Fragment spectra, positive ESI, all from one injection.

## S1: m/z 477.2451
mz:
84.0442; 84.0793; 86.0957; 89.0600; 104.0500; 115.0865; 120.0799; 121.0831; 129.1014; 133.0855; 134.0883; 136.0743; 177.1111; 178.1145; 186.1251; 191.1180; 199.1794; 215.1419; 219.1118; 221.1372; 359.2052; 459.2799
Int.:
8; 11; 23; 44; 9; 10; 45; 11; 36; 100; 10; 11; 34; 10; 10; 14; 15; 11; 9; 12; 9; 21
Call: Fragments with one fitting formula: 133.0855 C6H13O3+, 120.0799 C8H10N+, 115.0865 C5H11N2O+, 89.0600 C4H9O2+, 86.0957 C5H12N+, 84.0442 C4H6NO+. Often a marker: 133.0855 (polyethylene glycol unit), 120.0799 (phenylalanine immonium), 89.0600 (polyethylene glycol unit); isomers are possible. RT = 3.1 min

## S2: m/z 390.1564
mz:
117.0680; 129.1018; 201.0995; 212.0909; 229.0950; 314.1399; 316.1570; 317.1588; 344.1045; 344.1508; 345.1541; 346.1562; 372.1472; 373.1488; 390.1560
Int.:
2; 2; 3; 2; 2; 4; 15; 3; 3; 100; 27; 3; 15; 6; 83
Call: Mass differences fit CH2O2 to 344.1508. Formula candidates: C19H25N3O4P+ 0.29. RT = 3.3 min

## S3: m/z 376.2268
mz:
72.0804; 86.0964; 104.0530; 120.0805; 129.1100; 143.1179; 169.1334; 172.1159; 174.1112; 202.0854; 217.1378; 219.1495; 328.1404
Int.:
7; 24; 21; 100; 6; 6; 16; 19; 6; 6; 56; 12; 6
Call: Fragments with one fitting formula: 169.1334 C9H17N2O+, 143.1179 C7H15N2O+, 120.0805 C8H10N+, 86.0964 C5H12N+, 72.0804 C4H10N+. Often a marker: 120.0805 (phenylalanine immonium), 86.0964 (leucine or isoleucine immonium); isomers are possible. RT = 3.4 min

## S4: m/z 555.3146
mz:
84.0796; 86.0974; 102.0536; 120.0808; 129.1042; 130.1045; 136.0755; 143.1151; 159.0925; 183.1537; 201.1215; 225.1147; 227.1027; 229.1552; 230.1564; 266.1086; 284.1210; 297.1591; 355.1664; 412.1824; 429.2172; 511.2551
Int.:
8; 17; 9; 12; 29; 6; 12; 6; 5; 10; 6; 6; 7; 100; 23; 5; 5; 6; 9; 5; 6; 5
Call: Fragments with one fitting formula: 136.0755 C8H10NO+, 120.0808 C8H10N+. RT = 3.4 min

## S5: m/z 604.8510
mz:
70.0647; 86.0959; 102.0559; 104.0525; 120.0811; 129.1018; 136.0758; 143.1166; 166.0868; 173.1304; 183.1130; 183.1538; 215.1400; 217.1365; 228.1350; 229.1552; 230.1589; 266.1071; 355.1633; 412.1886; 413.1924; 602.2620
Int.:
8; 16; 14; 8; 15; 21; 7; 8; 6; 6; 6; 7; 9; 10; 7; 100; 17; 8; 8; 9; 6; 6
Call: Fragments with one fitting formula: 136.0758 C8H10NO+, 129.1018 C6H13N2O+, 120.0811 C8H10N+, 86.0959 C5H12N+, 70.0647 C4H8N+. Often a marker: 120.0811 (phenylalanine immonium), 86.0959 (leucine or isoleucine immonium); isomers are possible. RT = 3.5 min

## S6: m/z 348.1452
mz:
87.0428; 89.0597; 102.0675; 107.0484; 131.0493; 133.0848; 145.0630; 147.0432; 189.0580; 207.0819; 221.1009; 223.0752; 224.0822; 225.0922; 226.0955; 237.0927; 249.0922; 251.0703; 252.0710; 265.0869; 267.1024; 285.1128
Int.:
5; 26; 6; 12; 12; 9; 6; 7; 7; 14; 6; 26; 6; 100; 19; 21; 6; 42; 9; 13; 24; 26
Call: Tentative composition C18H22NO6+. RT = 3.5 min

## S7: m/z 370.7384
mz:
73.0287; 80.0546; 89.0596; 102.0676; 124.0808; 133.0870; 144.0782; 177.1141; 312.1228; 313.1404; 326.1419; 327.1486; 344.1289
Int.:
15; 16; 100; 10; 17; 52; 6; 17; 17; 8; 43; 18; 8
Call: Fragments with one fitting formula: 89.0596 C4H9O2+, 73.0287 C3H5O2+. Often a marker: 89.0596 (polyethylene glycol unit); isomers are possible. RT = 3.6 min

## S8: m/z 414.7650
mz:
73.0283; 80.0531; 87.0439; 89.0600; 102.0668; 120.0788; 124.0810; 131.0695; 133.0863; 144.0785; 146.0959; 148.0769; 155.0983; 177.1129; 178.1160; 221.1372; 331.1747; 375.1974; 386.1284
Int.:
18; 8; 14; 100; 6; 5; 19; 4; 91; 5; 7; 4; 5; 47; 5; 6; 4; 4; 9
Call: Fragments with one fitting formula: 146.0959 C10H12N+, 133.0863 C6H13O3+, 89.0600 C4H9O2+, 87.0439 C4H7O2+, 73.0283 C3H5O2+. Often a marker: 133.0863 (polyethylene glycol unit), 89.0600 (polyethylene glycol unit); isomers are possible. RT = 3.7 min

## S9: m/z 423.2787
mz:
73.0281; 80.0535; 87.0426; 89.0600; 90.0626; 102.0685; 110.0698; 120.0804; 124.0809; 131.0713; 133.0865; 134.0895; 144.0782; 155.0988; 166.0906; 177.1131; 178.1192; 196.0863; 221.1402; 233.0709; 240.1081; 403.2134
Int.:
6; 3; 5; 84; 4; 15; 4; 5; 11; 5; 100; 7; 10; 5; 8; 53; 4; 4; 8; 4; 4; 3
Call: Fragments with one fitting formula: 89.0600 C4H9O2+, 73.0281 C3H5O2+. Often a marker: 89.0600 (polyethylene glycol unit); isomers are possible. RT = 3.7 min

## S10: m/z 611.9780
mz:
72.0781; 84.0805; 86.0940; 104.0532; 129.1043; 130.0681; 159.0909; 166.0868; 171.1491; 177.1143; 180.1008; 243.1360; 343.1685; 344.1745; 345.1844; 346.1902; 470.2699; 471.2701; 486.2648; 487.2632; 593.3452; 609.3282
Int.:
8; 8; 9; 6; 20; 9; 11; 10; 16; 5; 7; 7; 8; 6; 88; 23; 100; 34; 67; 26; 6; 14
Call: Fragments with one fitting formula: 171.1491 C9H19N2O+, 159.0909 C10H11N2+, 84.0805 C5H10N+. RT = 3.8 min

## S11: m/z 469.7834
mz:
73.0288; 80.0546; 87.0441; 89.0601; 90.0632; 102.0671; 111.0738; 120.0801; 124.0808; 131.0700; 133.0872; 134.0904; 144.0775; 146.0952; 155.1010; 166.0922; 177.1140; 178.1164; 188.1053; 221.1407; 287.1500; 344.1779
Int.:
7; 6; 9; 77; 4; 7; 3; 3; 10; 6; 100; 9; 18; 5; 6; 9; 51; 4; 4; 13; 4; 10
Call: Fragments with one fitting formula: 131.0700 C6H11O3+, 89.0601 C4H9O2+, 87.0441 C4H7O2+, 73.0288 C3H5O2+. Often a marker: 89.0601 (polyethylene glycol unit); isomers are possible. RT = 3.8 min

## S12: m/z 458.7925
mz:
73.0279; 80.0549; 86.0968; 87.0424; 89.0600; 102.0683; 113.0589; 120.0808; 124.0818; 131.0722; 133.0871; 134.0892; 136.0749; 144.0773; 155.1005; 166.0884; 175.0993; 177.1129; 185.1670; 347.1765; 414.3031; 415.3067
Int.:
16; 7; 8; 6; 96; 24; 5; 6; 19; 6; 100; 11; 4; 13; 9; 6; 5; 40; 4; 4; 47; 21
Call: Fragments with one fitting formula: 120.0808 C8H10N+, 89.0600 C4H9O2+, 86.0968 C5H12N+, 73.0279 C3H5O2+. Often a marker: 89.0600 (polyethylene glycol unit); isomers are possible. RT = 3.8 min

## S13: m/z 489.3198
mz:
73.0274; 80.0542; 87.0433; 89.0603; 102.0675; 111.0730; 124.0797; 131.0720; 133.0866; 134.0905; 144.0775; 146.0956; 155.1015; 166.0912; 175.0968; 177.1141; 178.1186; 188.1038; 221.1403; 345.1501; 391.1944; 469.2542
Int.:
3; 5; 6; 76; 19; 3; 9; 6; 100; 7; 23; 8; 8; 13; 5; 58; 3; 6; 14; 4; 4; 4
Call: Fragments with one fitting formula: 146.0956 C10H12N+, 87.0433 C4H7O2+. RT = 3.9 min

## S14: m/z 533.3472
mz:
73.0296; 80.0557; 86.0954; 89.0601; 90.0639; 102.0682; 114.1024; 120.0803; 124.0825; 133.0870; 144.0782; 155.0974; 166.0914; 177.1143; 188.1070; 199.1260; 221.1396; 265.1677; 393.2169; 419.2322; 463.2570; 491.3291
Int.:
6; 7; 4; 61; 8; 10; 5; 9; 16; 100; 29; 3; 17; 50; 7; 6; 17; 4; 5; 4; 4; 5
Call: Fragments with one fitting formula: 120.0803 C8H10N+, 114.1024 C5H12N3+, 89.0601 C4H9O2+. Often a marker: 89.0601 (polyethylene glycol unit); isomers are possible. RT = 4.0 min

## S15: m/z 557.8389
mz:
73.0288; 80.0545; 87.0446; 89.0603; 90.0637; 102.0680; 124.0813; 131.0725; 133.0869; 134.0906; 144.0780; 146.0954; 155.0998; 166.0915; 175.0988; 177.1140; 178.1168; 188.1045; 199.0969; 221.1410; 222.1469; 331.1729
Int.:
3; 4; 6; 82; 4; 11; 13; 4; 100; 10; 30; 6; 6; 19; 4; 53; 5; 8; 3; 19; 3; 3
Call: Fragments with one fitting formula: 146.0954 C10H12N+, 87.0446 C4H7O2+. RT = 4.0 min

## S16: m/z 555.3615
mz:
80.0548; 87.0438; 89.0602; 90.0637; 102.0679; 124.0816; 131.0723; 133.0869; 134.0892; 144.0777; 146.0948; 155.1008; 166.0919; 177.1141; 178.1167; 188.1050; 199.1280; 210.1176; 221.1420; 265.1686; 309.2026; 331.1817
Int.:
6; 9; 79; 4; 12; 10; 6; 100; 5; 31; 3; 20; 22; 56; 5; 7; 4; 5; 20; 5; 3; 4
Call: Fragments with one fitting formula: 89.0602 C4H9O2+, 87.0438 C4H7O2+. Often a marker: 89.0602 (polyethylene glycol unit); isomers are possible. RT = 4.0 min

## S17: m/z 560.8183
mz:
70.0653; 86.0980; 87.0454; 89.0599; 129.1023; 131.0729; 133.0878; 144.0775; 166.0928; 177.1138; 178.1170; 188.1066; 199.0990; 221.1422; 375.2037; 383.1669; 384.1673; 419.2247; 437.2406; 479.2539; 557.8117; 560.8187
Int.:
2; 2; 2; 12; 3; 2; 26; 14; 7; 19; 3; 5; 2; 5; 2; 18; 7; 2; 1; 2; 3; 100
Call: Fragments with one fitting formula: 129.1023 C6H13N2O+, 89.0599 C4H9O2+, 70.0653 C4H8N+. Often a marker: 89.0599 (polyethylene glycol unit); isomers are possible. RT = 4.0 min

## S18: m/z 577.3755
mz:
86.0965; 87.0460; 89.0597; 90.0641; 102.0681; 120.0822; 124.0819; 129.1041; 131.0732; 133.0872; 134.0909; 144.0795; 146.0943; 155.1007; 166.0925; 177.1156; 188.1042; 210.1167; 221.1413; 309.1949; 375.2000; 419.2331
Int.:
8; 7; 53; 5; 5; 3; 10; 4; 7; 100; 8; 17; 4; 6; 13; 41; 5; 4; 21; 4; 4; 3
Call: Fragments with one fitting formula: 89.0597 C4H9O2+, 86.0965 C5H12N+. Often a marker: 89.0597 (polyethylene glycol unit); isomers are possible. RT = 4.1 min

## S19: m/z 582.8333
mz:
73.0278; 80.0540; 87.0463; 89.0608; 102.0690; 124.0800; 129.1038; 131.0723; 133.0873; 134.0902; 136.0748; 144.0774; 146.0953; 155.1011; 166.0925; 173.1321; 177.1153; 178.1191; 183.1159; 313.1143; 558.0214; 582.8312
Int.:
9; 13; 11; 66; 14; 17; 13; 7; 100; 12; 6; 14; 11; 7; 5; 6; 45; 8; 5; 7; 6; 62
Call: Fragments with one fitting formula: 173.1321 C13H17+, 146.0953 C10H12N+, 73.0278 C3H5O2+. RT = 4.1 min

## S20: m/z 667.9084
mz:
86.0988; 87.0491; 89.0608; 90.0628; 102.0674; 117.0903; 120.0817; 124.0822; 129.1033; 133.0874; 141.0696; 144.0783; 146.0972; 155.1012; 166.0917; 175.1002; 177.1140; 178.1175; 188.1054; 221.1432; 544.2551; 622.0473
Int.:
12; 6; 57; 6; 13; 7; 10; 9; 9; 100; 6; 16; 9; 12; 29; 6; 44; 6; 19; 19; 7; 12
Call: Fragments with one fitting formula: 141.0696 C11H9+. RT = 4.2 min

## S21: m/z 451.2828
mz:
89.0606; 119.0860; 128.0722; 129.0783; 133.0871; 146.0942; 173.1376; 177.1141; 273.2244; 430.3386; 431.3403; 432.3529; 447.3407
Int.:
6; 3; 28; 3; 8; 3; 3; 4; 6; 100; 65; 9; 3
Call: Tentative composition C27H40NaO4+. This ion alone may not settle the call. Some main peaks are unassigned, so the spectrum may be mixed. RT = 4.2 min

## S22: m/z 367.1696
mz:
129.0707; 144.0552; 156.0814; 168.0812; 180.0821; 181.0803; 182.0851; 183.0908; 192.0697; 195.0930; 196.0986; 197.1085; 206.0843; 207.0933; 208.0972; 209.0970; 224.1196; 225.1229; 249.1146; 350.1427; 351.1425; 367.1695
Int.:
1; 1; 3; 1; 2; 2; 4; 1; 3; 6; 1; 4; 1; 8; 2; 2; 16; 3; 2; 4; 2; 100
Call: Mass differences fit NH3 to 350.1427. Fragments with one fitting formula: 144.0552 C8H6N3+. RT = 4.4 min

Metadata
Species: Homo sapiens
Mass spectrometer: maXis
Preparation in this study: Feces extracted in 50% MeOH with sulfamethazine, diluted 10x, C18 reversed-phase UHPLC on a Bruker maXis Impact QTOF.
Method: C18 RP-UHPLC, Bruker maXis Impact
Extract: 50% methanol
Material: feces
Clinical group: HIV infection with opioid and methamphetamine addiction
Treatment: no buffer
Title: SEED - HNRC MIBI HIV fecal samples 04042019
Keywords: CMI, SEED, HIV, fecal, Human
Accession: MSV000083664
